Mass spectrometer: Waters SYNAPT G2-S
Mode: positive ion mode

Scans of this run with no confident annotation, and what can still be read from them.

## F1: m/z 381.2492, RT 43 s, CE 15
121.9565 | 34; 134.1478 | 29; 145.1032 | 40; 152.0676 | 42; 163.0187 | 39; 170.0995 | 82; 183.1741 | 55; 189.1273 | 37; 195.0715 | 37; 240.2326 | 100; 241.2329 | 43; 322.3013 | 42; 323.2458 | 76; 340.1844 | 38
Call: Neutral losses: C2H8NO4P to 240.2326.

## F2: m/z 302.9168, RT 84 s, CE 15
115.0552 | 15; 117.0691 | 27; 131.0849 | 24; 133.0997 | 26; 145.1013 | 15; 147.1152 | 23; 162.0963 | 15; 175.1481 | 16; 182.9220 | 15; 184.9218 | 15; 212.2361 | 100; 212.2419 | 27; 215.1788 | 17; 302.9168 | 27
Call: No confident match or formula.

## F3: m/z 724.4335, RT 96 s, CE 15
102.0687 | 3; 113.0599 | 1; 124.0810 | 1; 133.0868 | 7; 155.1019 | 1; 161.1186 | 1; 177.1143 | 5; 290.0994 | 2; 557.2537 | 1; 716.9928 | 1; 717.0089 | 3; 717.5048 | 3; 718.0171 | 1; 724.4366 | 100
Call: Low-mass fragments fit 133.0868 C6H13O3+, 113.0599 C6H9O2+. The spectrum may be mixed.
